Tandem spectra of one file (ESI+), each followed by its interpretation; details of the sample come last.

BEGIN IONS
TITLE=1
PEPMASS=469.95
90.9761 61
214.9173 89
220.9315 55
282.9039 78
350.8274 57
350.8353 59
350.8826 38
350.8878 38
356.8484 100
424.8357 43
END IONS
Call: Reads as inorganic or metal-containing ion. It comes off at 1.6 min.

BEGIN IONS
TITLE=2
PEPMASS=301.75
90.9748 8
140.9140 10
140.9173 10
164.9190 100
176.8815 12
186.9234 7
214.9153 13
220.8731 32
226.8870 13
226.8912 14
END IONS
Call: Reads as inorganic or metal-containing ion. It comes off at 1.6 min.

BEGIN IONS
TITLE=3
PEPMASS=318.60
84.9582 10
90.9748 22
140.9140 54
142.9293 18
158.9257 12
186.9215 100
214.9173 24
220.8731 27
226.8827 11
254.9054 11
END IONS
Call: Reads as inorganic or metal-containing ion. It comes off at 1.6 min.

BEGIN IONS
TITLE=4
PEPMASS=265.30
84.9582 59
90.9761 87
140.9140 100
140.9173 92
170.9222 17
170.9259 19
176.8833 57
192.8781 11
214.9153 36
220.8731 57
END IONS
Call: Reads as inorganic or metal-containing ion. This scan alone may not settle the call. It comes off at 1.6 min.

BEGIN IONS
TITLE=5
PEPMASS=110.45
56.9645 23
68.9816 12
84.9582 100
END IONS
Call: Reads as inorganic or metal-containing ion. It comes off at 1.5 min.

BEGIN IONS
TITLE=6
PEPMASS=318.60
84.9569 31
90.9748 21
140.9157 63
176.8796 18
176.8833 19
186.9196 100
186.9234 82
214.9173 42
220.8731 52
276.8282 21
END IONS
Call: Reads as inorganic or metal-containing ion. It comes off at 1.5 min.

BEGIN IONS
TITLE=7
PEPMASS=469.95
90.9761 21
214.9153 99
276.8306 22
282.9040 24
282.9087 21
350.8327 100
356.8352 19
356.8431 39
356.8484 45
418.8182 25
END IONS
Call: Reads as inorganic or metal-containing ion. This scan alone may not settle the call. It comes off at 1.5 min.

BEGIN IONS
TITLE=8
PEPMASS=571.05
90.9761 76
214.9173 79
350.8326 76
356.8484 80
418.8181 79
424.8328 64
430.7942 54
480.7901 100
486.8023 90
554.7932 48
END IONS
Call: Reads as inorganic or metal-containing ion. It comes off at 1.5 min.

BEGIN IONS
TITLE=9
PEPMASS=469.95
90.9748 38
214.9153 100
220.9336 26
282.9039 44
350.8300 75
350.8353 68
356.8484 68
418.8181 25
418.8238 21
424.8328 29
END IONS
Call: Reads as inorganic or metal-containing ion. It comes off at 1.5 min.

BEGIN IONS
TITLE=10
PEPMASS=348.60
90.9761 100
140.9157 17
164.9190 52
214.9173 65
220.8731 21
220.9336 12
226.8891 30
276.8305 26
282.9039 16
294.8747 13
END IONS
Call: Reads as inorganic or metal-containing ion. It comes off at 1.6 min.

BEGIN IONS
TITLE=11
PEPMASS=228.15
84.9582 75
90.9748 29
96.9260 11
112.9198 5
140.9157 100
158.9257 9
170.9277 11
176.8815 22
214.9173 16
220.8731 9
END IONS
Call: Reads as inorganic or metal-containing ion. It comes off at 1.6 min.

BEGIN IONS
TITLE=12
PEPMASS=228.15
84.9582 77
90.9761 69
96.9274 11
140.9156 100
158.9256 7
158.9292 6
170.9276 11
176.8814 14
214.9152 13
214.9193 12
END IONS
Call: Reads as inorganic or metal-containing ion. It comes off at 1.6 min.

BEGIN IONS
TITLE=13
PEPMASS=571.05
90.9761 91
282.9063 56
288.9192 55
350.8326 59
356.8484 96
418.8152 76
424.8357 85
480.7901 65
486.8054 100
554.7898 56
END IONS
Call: Reads as inorganic or metal-containing ion. It comes off at 1.6 min.

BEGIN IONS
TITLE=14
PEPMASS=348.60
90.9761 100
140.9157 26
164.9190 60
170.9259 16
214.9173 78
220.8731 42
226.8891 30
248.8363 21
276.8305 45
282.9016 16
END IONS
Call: Reads as inorganic or metal-containing ion. It comes off at 1.5 min.

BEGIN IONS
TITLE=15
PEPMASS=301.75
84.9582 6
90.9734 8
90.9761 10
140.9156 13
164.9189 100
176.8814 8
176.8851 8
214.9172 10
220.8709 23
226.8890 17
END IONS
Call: Reads as inorganic or metal-containing ion. It comes off at 1.6 min.

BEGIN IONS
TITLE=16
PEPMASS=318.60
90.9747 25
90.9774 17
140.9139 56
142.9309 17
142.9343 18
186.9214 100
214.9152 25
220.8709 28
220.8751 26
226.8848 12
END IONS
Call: Reads as inorganic or metal-containing ion. It comes off at 1.6 min.

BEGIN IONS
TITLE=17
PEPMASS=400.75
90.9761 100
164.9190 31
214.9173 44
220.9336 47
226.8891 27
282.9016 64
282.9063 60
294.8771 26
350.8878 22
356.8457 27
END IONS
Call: Reads as inorganic or metal-containing ion. It comes off at 1.6 min.

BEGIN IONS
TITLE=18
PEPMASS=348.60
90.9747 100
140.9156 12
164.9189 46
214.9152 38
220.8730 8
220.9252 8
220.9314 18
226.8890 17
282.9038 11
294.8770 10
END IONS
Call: Reads as inorganic or metal-containing ion. It comes off at 1.6 min.

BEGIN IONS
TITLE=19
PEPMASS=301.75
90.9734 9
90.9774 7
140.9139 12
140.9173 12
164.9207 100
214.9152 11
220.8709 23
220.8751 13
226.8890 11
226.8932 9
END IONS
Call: Reads as inorganic or metal-containing ion. It comes off at 1.6 min.

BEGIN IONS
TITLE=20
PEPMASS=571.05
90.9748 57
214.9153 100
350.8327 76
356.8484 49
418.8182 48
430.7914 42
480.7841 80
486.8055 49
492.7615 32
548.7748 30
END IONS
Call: Reads as inorganic or metal-containing ion. It comes off at 1.5 min.

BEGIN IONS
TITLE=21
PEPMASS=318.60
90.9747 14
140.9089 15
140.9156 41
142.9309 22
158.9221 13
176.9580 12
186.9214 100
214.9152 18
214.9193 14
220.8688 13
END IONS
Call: Reads as inorganic or metal-containing ion. It comes off at 1.6 min.

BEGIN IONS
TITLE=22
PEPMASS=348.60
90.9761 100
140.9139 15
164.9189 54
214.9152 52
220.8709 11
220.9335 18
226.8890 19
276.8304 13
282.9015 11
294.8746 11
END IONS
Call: Reads as inorganic or metal-containing ion. It comes off at 1.6 min.

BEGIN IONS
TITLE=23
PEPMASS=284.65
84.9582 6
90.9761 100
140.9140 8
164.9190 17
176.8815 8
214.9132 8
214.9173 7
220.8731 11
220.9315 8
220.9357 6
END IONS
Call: Reads as inorganic or metal-containing ion. It comes off at 1.5 min.

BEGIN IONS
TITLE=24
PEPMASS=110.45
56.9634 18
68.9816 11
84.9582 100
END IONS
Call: Reads as inorganic or metal-containing ion. It comes off at 1.5 min.

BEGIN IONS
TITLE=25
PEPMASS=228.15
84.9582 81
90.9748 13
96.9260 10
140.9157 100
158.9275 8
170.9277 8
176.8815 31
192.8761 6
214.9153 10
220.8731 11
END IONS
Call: Reads as inorganic or metal-containing ion. It comes off at 1.5 min.

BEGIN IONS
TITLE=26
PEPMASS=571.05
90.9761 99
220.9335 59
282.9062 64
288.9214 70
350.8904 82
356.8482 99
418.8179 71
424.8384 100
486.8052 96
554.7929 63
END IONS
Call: Reads as inorganic or metal-containing ion. It comes off at 1.6 min.

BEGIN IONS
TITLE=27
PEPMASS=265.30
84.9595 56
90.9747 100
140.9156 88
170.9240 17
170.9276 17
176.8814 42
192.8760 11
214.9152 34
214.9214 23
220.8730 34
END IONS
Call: Reads as inorganic or metal-containing ion. It comes off at 1.6 min.

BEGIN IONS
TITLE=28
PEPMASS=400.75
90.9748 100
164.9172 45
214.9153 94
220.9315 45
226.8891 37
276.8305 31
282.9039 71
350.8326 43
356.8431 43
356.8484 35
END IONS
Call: Reads as inorganic or metal-containing ion. It comes off at 1.5 min.

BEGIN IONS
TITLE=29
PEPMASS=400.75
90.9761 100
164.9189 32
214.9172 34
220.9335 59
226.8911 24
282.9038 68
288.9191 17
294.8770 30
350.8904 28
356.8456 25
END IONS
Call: Reads as inorganic or metal-containing ion. It comes off at 1.6 min.

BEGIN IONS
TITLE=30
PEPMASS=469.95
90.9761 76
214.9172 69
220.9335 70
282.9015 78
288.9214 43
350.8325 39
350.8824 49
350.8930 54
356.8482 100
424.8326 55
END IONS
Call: Reads as inorganic or metal-containing ion. It comes off at 1.6 min.

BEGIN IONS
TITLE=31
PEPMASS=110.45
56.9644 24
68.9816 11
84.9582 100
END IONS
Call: Reads as inorganic or metal-containing ion. It comes off at 1.6 min.

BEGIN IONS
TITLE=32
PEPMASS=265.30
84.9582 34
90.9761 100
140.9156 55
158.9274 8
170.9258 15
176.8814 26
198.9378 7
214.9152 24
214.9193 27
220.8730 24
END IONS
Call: Reads as inorganic or metal-containing ion. It comes off at 1.6 min.

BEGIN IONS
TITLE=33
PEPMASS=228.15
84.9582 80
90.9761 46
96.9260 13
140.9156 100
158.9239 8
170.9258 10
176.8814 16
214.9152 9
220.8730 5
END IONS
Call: Reads as inorganic or metal-containing ion. It comes off at 1.6 min.

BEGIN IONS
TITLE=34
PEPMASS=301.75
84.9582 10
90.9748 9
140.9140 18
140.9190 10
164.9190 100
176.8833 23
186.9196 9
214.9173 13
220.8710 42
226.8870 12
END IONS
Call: Reads as inorganic or metal-containing ion. It comes off at 1.5 min.

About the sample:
Source given for the study: Water
Preparation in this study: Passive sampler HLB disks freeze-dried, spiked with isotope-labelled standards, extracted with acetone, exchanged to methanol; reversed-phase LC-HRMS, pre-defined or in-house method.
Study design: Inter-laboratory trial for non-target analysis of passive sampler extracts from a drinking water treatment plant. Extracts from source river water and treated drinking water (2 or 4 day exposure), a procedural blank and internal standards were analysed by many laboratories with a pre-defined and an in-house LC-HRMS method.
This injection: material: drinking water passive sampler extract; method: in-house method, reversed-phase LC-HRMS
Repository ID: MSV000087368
